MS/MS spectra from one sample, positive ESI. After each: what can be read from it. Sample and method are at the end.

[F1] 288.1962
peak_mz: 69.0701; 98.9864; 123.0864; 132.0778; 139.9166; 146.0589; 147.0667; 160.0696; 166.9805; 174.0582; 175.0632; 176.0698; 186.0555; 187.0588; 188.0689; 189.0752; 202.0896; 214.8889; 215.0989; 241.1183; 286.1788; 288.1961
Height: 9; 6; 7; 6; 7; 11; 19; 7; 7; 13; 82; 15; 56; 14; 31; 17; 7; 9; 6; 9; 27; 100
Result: Composition C18H26NO2+; not identified further. A better scan would help confirm this. Elutes at 420 s.

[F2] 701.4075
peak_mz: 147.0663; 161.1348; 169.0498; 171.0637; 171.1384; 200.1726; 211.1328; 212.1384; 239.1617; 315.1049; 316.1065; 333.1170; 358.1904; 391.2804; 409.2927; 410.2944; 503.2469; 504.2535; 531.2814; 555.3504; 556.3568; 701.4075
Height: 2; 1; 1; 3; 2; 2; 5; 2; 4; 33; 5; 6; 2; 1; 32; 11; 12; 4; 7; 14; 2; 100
assignment: -; -; C8H9O4+; -; C10H19O2+; -; C12H19O3+; -; C12H24NaO3+; C12H20NaO8+; -; -; -; C22H40NaO4+; -; -; -; -; C26H43O11+ loss of C8H19NaO2; C28H52NaO9+ loss of C6H10O4; -; C34H62NaO13+ (precursor)
Result: [M+Na]+ of C34H62O13; a weak lead is CCCCCCCCCC(CC(=O)O)OC(=O)CC(CCCCCCC)OC1OC(C)C(O)C(O)C1OC1OC(C)C(O)C(O)C1O or something close to it. Confidence 0.52. Elutes at 397 s.
Candidates for C34H62O13 [M+Na]+, with the chance of each: CCCCCCCCCC(CC(=O)O)OC(=O)CC(CCCCCCC)OC1OC(C)C(O)C(O)C1OC1OC(C)C(O)C(O)C1O 38%; something else 62%

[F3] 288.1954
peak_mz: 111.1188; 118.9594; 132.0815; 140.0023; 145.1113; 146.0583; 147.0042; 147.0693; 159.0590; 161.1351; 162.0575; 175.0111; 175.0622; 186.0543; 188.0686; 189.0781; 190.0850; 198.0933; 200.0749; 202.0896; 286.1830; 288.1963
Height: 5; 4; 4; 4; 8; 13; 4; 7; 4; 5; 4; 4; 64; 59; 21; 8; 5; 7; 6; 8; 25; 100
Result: Composition C18H26NO2+; not identified further. A better scan would help confirm this. Elutes at 435 s.

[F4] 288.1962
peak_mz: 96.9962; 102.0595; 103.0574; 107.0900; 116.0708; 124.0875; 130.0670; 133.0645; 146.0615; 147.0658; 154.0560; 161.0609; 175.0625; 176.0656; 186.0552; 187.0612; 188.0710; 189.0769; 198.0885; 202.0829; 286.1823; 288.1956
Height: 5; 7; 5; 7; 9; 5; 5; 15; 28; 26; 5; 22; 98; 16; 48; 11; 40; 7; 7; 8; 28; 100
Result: Composition C18H26NO2+; not identified further. A better scan would help confirm this. Elutes at 455 s.

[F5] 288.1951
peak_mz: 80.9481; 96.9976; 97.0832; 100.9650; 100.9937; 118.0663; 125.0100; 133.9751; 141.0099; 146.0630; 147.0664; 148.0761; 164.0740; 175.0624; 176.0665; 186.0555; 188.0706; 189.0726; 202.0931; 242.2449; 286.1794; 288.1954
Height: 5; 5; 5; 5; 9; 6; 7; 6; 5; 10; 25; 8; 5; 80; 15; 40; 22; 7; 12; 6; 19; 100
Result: Composition C18H26NO2+; not identified further. Elutes at 400 s.

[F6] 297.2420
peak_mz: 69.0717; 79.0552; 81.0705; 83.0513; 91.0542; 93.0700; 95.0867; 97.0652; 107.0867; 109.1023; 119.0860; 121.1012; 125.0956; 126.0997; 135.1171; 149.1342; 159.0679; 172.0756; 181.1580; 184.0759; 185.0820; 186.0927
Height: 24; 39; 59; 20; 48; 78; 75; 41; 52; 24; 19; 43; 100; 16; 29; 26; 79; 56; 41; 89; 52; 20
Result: Fragments with one fitting formula: 135.1171 C10H15+, 121.1012 C9H13+, 97.0652 C6H9O+, 93.0700 C7H9+, 91.0542 C7H7+, 81.0705 C6H9+. Commonly read as 91.0542 (benzyl or tropylium), though other structures fit. Elutes at 392 s.

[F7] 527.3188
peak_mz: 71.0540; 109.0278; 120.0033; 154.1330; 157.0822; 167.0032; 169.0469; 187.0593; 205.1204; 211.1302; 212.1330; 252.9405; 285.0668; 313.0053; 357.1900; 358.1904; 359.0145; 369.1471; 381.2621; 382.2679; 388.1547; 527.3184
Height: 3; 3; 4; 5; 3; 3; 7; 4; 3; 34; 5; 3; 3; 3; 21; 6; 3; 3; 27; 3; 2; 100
assignment: -; C6H5O2+; -; -; -; -; C6H10NaO4+; C8H11O5+; C11H18NaO2+; C10H20NaO3+; -; -; -; -; -; -; -; -; -; -; -; C26H48NaO9+ (precursor)
Result: Likely Rha-C10-C10, CCCCCCCC(CC(=O)O)OC(=O)CC(CCCCCCC)OC1OC(C)C(O)C(O)C1O or a close isomer (C26H48O9, [M+Na]+). Confidence 0.75. Elutes at 390 s.
Candidates for C26H48O9 [M+Na]+, with the chance of each: Rha-C10-C10, CCCCCCCC(CC(=O)O)OC(=O)CC(CCCCCCC)OC1OC(C)C(O)C(O)C1O 43%; CCCCCCCCC(OC(=O)CC(CCCCCCC)OC1OC(C)C(O)C(O)C1O)C(=O)O 5%; something else 52%

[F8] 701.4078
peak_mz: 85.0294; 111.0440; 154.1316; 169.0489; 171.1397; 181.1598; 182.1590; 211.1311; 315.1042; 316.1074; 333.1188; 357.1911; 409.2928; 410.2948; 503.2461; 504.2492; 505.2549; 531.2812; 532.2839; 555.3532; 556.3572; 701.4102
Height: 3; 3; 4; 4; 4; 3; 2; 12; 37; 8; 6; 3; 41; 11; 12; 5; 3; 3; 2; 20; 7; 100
assignment: -; C6H7O2+; -; C8H9O4+; -; -; -; C10H20NaO3+; C12H20NaO8+; -; C14H21O9+; C18H29O7+; -; -; -; -; -; C26H43O11+ loss of C8H19NaO2; -; -; -; C34H62NaO13+ (precursor)
Result: [M+Na]+ of C34H62O13; a weak lead is CCCCCCCCCC(CC(=O)O)OC(=O)CC(CCCCCCC)OC1OC(C)C(O)C(O)C1OC1OC(C)C(O)C(O)C1O or something close to it. Confidence 0.52. Elutes at 398 s.
Candidates for C34H62O13 [M+Na]+, with the chance of each: CCCCCCCCCC(CC(=O)O)OC(=O)CC(CCCCCCC)OC1OC(C)C(O)C(O)C1OC1OC(C)C(O)C(O)C1O 38%; something else 62%

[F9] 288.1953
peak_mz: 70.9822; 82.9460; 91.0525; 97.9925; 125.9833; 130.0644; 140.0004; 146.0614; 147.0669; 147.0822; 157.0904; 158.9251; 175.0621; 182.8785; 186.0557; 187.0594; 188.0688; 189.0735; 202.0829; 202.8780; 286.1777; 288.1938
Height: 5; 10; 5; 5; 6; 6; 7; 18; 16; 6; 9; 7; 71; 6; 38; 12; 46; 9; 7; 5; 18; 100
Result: Composition C18H26NO2+; not identified further. Elutes at 403 s.

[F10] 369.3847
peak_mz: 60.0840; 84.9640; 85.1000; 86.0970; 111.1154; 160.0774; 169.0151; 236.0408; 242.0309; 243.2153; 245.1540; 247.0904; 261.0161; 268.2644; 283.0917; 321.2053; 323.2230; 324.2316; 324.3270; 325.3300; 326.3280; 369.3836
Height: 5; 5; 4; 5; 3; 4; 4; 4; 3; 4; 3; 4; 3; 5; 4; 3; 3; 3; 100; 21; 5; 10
assignment: -; -; -; C5H12N+; -; -; -; -; -; -; -; -; -; C17H34NO+ loss of C6H15N; -; -; -; -; C21H42NO+ loss of C2H7N; -; -; C23H49N2O+ (precursor)
Result: Ion formula probably C23H49N2O+. Confidence 0.68. Elutes at 380 s.
Candidates for C23H48N2O [M+H]+, with the chance of each: Stearamidopropyl dimethylamine, CCCCCCCCCCCCCCCCCC(=O)NCCCN(C)C 33%; N-[3-(dimethylamino)propyl]-16-methylheptadecanamide, CC(C)CCCCCCCCCCCCCCC(=O)NCCCN(C)C 6%; something else 61%

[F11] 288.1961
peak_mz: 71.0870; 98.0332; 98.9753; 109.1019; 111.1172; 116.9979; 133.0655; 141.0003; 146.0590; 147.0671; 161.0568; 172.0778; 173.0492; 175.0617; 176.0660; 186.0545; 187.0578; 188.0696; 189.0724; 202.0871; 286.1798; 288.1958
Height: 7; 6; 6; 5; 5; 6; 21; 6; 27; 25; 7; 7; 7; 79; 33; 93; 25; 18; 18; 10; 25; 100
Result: Composition C18H26NO2+; not identified further. Elutes at 457 s.

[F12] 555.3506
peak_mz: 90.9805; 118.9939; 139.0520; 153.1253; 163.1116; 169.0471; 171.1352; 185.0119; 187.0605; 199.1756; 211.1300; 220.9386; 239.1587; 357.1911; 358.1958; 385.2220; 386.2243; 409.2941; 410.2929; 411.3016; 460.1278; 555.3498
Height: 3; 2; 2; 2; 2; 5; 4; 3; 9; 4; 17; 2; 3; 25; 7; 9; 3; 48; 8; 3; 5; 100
assignment: -; -; -; C8H18NaO+; C11H15O+; C6H10NaO4+; -; -; C8H11O5+; -; C10H20NaO3+; -; -; C18H29O7+ loss of C10H23NaO2; -; C20H33O7+ loss of C8H19NaO2; -; -; -; -; -; C28H52NaO9+ (precursor)
Result: [M+Na]+ of C28H52O9; a weak lead is CCCCCCCCCC(CC(=O)O)OC(=O)CC(CCCCCCC)OC1OC(C)C(O)C(O)C1O or something close to it. Likely class: Fatty Acyls. Confidence 0.51. Elutes at 431 s.
Candidates for C28H52O9 [M+Na]+, with the chance of each: CCCCCCCCCC(CC(=O)O)OC(=O)CC(CCCCCCC)OC1OC(C)C(O)C(O)C1O 40%; CCCCCCCCCC(CC(=O)OC(CCCCCCC)CC(=O)O)OC1OC(C)C(O)C(O)C1O 15%; something else 45%

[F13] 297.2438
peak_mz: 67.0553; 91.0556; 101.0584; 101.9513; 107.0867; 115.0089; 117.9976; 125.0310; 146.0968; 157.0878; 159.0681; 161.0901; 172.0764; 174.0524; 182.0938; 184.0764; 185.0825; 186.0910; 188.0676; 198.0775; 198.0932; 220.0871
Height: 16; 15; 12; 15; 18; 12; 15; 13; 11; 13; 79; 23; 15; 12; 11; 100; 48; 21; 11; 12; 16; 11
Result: No confident match or formula. Elutes at 397 s.

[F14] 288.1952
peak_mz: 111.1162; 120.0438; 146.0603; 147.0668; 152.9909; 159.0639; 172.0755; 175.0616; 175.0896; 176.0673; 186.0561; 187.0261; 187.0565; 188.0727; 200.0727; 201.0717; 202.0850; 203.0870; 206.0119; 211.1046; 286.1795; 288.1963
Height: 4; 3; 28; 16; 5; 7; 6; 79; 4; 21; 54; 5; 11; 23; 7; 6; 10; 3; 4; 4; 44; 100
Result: Composition C18H26NO2+; not identified further. Elutes at 418 s.

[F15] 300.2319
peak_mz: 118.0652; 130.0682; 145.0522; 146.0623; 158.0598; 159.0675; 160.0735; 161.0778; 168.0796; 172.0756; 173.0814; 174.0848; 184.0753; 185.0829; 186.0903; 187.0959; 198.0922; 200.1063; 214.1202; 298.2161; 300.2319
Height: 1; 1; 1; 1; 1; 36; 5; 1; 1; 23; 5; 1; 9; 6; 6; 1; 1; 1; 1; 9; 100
assignment: -; -; -; -; -; C10H9NO+•; -; -; -; C11H10NO+ loss of C9H20; -; -; -; -; C12H12NO+ loss of C8H18; -; -; -; -; -; C20H30NO+ (precursor)
Result: [M+H]+ of C20H29NO; a weak lead is 2-Undecyl-4(1H)-quinolinone, CCCCCCCCCCCc1cc(=O)c2ccccc2[nH]1 or something close to it. Likely class: Quinolines and derivatives. Confidence 0.68. Elutes at 386 s.
Candidates for C20H29NO [M+H]+, with the chance of each: 2-Undecyl-4(1H)-quinolinone, CCCCCCCCCCCc1cc(=O)c2ccccc2[nH]1 68%; something else 32%

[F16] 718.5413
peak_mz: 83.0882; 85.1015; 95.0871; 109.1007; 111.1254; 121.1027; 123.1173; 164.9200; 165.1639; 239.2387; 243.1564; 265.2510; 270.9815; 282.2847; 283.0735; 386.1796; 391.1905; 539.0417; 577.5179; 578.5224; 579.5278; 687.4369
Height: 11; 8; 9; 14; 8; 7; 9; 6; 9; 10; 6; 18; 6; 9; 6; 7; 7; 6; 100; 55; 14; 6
assignment: -; C6H13+; -; C8H13+; -; -; C9H15+; -; C12H21+; -; -; C18H33O+; -; -; -; -; -; -; C37H69O4+ loss of C2H8NO4P; -; -; -
Result: Composition C39H77NO8P+; not identified further. Likely class: Glycerophospholipids. A better scan would help confirm this. Confidence 0.93. Elutes at 443 s.

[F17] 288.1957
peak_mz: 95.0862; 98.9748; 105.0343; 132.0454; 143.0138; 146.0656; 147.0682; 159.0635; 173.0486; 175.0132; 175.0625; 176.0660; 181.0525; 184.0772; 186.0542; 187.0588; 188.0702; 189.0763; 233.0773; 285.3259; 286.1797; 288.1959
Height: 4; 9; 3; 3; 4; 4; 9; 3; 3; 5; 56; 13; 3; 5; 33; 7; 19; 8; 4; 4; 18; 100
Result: Composition C18H26NO2+; not identified further. Elutes at 405 s.

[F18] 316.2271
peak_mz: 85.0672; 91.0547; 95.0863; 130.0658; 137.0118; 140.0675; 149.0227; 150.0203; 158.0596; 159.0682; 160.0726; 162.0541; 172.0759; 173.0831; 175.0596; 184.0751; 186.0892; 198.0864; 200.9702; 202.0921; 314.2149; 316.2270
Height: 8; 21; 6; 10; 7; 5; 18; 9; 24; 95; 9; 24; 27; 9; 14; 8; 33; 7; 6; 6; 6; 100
assignment: -; C7H7+; C7H11+; C9H8N+ loss of C11H22O2; -; -; -; -; C10H8NO+ loss of C10H22O; C10H9NO+•; -; C9H8NO2+ loss of C11H22; C11H10NO+ loss of C9H20O; C11H11NO+•; -; -; -; -; -; -; -; C20H30NO2+ (precursor)
Result: C20H30NO2+; most likely C20H29NO2 as [M+H]+. No structure assigned. Likely class: Quinolines and derivatives. Confidence 0.74. Elutes at 383 s.

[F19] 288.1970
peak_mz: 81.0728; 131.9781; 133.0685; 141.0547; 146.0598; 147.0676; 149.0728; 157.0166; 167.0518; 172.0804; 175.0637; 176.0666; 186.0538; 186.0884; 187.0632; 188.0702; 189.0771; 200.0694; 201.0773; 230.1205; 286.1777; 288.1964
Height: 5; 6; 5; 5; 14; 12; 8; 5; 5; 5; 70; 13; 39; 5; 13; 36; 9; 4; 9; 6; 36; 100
assignment: -; -; -; -; C9H8NO+ loss of C9H18O; C9H9NO+•; -; -; -; -; C10H9NO2+•; -; -; -; -; C11H10NO2+ loss of C7H16; -; -; -; -; -; C18H26NO2+ (precursor)
Result: Ion formula probably C18H26NO2+. A better scan would help confirm this. Confidence 0.85. Elutes at 461 s.

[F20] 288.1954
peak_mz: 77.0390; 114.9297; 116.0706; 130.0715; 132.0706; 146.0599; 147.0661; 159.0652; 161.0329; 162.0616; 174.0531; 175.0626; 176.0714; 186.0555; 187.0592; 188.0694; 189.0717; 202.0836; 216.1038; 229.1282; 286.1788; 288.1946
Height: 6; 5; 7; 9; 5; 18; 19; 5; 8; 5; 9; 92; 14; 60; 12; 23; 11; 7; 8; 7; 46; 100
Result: Composition C18H26NO2+; not identified further. Elutes at 437 s.

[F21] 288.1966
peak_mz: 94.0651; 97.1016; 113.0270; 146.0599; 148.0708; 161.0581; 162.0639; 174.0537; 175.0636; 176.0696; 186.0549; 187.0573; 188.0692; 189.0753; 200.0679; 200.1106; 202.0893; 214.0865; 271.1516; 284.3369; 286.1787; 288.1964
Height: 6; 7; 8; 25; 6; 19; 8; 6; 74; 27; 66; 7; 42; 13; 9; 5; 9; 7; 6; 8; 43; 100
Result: Composition C18H26NO2+; not identified further. A better scan would help confirm this. Elutes at 453 s.

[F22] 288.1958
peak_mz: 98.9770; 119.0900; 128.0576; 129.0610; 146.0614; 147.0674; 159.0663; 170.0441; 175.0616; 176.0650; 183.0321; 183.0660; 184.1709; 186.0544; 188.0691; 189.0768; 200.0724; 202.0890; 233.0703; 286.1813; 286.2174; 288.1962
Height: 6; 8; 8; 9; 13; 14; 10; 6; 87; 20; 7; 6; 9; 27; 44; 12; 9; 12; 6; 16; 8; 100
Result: Composition C18H26NO2+; not identified further. Elutes at 381 s.

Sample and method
Sample origin: Pseudomonas aeruginosa
MS platform: maXis
Method: Bruker maXis LC-MS/MS
Strain: PA14
Project: MIMB Feature Based Molecular Networking for Metabolite Annotation Sample Data
Tags: Pseudomonas aeruginosa
MassIVE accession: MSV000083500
